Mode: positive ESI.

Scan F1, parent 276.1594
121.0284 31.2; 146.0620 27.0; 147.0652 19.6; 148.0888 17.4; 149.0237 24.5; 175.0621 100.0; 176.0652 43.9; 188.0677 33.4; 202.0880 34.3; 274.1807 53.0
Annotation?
Ion C16H22NO3+, likely [M+H]+ of C16H21NO3; structure open. Much of the strong signal is not assigned to this ion. RT = 8.0 min

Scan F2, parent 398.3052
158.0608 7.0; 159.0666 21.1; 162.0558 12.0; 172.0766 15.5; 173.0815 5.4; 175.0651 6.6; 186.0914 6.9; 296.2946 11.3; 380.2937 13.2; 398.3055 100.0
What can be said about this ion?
Ion formula probably C26H40NO2+. RT = 8.8 min

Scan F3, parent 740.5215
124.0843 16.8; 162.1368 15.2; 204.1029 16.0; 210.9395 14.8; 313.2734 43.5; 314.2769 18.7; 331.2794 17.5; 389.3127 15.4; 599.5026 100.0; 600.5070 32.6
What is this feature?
The ion is C41H75NO8P+. RT = 9.0 min

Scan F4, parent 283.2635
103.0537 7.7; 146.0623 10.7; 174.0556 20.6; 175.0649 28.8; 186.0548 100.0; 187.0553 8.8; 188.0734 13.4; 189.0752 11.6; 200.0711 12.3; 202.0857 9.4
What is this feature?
Ion formula probably C18H35O2+. Much of the strong signal is not assigned to this ion. RT = 9.1 min

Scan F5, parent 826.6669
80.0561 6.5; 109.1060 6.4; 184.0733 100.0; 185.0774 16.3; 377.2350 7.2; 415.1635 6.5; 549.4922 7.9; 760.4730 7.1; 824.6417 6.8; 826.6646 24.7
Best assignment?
Ion formula probably C48H93NO7P+. RT = 9.4 min.
Fragment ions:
- 184.0733 = C5H15NO4P+
- 826.6646 = C48H93NO7P+ (precursor)

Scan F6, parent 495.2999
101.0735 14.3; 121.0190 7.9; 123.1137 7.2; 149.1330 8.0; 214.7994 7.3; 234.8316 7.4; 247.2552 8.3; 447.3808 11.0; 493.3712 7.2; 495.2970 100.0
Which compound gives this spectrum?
Ion formula probably C29H45NaO3P+. This ion alone may not settle the call. RT = 10.0 min

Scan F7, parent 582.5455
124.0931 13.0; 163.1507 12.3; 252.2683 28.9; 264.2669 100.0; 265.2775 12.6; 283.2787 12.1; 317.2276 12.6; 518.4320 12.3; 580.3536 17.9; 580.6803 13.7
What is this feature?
Ion formula probably C36H72NO4+. RT = 10.5 min

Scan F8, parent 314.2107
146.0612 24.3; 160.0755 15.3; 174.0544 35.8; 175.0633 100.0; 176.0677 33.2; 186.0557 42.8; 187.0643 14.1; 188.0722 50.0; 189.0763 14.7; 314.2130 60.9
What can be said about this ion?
Ion formula probably C20H28NO2+. A better scan would help confirm this. RT = 10.6 min

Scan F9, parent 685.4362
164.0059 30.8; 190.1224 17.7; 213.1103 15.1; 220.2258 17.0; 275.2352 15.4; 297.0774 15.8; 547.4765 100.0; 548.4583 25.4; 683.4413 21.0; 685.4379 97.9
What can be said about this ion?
Ion formula probably C42H63NaO4P+. This ion alone may not settle the call. Much of the strong signal is not assigned to this ion. RT = 11.4 min

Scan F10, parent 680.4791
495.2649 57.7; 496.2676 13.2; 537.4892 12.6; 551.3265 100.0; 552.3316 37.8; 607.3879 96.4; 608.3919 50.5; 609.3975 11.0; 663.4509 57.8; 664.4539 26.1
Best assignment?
[M+NH4]+ of C42H63O4P, probably Tris(2,4-di-tert-butylphenyl)phosphate, CC(C)(C)c1ccc(OP(=O)(Oc2ccc(C(C)(C)C)cc2C(C)(C)C)Oc2ccc(C(C)(C)C)cc2C(C)(C)C)c(C(C)(C)C)c1. RT = 11.5 min.
Fragment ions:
- 495.2649 = C30H40O4P+
- 551.3265 = C34H48O4P+
- 607.3879 = C38H56O4P+
- 663.4509 = C42H64O4P+
Structure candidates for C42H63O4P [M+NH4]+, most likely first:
- Tris(2,4-di-tert-butylphenyl)phosphate, CC(C)(C)c1ccc(OP(=O)(Oc2ccc(C(C)(C)C)cc2C(C)(C)C)Oc2ccc(C(C)(C)C)cc2C(C)(C)C)c(C(C)(C)C)c1: 0.72
- none of these: 0.28

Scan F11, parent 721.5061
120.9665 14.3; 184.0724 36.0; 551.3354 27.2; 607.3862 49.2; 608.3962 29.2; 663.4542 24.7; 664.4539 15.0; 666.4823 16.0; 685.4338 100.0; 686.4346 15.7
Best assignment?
Ion formula probably C44H70N2O4P+. This ion alone may not settle the call. RT = 11.5 min.
Fragment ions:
- 184.0724 = C5H15NO4P+
- 551.3354 = C33H48N2O3P+
- 607.3862 = C38H56O4P+
- 663.4542 = C42H64O4P+
- 666.4823 = C41H67N2O3P+•

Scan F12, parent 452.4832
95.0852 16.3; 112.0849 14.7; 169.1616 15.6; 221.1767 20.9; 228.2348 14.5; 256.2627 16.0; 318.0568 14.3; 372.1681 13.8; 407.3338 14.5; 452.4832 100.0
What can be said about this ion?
Ion formula probably C30H62NO+. Much of the strong signal is not assigned to this ion. RT = 12.1 min

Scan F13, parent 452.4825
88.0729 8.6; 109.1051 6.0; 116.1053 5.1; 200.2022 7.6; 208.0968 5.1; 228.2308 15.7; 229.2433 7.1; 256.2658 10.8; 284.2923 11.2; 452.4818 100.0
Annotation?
Ion formula probably C30H62NO+. RT = 12.2 min

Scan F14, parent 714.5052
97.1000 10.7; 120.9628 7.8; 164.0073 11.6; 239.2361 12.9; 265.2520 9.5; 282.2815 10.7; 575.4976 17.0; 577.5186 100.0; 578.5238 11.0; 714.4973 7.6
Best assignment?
A weak lead: PE 32:0, C37H74NO8P, [M+Na]+. This ion alone may not settle the call. RT = 12.5 min.
Fragment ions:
- 97.1000 = C7H13+
- 164.0073 = C2H8NNaO4P+
- 239.2361 = C16H31O+
- 265.2520 = C18H33O+
- 575.4976 = C35H68NaO4+
- 714.4973 = C37H74NNaO8P+ (precursor)

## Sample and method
Organism or sample type: Pseudomonas aeruginosa
Acquired on: maXis
Study design: Pseudomonas aeruginosa strains were grown as cultures with or without bicarbonate, and the agar medium was sampled at positions through its depth and width (3D sectioning) for metabolomics. The design compares several strains (PAO1, PA14, and two cystic fibrosis isolates) with and without bicarbonate, along with medium controls.
Strain: PACF09
Treatment: no bicarbonate (control)
Project: Bicarbonate and Pseudomonas 3D
Keywords: 3D Microbial culture
Accession: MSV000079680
